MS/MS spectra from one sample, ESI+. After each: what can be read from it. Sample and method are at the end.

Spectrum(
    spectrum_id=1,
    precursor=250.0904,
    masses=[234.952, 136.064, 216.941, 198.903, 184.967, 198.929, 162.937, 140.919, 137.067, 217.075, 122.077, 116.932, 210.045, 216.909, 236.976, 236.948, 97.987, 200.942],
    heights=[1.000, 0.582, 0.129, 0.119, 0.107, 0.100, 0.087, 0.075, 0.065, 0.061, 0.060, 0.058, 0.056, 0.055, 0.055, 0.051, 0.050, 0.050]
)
Tentative composition C10H12N5O3+. This scan alone may not settle the call. Some main peaks are unassigned, so the spectrum may be mixed. Elutes at 1.2 min.

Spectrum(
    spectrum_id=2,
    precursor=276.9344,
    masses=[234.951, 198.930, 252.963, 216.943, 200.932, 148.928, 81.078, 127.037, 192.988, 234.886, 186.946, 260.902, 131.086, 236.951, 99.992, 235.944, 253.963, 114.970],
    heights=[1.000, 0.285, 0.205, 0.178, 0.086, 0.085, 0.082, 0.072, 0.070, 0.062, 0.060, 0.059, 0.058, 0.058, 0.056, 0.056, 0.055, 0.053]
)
Reads as inorganic or metal-containing ion. Elutes at 3.8 min.

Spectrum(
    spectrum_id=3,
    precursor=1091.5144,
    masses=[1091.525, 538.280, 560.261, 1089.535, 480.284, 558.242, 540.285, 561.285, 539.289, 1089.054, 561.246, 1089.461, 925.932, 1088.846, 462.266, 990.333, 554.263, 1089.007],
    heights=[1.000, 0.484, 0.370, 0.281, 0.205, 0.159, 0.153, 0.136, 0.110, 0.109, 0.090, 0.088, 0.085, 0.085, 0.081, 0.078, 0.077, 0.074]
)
Tentative composition C52H89KN2NaO14S2+. Another ion of the same compound would help confirm this. Some main peaks are unassigned, so the spectrum may be mixed. Elutes at 4.3 min.

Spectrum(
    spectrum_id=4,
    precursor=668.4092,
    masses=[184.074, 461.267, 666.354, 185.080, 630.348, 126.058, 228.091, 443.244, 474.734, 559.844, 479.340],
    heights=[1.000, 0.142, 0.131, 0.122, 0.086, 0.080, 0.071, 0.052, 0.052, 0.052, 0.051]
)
Formula candidates: C32H63NO11P+ (71% of fragment height). Elutes at 6.9 min.

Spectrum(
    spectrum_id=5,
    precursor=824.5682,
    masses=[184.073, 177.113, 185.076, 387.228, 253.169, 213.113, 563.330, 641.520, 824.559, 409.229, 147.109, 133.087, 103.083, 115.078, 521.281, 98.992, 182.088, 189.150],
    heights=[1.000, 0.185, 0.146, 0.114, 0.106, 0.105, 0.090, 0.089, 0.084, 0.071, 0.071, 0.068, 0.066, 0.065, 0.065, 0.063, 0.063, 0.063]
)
A weak lead: PC 38:5;O, C46H82NO9P, [M+H]+. This scan alone may not settle the call. Elutes at 9.2 min.
Peaks: 387.228: C20H36O5P+; 253.169: C14H23NO3+•; 213.113: C11H17O4+; 189.150: C10H21O3+

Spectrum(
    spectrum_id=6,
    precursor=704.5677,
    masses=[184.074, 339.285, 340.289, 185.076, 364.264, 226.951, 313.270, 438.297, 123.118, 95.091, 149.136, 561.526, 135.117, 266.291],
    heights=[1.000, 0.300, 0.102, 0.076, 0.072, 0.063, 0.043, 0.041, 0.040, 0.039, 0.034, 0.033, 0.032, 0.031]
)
A weak lead: SM 33:2;O2, C38H75N2O6P, [M+NH4]+. Elutes at 9.9 min.
Peaks: 438.297: C21H45NO6P+

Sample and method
Sample origin: Mus musculus
Mass spectrometer: maXis 4G
Study design: Mice were gavaged with vehicle or bile acids (glycocholic, taurocholic, a mix of novel phenylalanocholic, leucocholic and tyrosocholic acids, and PLT). Feces, blood and gut and liver tissues were sampled to follow bile acid metabolism and distribution.
Preparation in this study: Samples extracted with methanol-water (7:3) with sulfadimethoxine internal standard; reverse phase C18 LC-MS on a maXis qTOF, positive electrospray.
Extract: methanol-water (7:3)
Treatment: PLT bile acid gavage
Material: gallbladder
Dataset: Bile acids gavage experiment
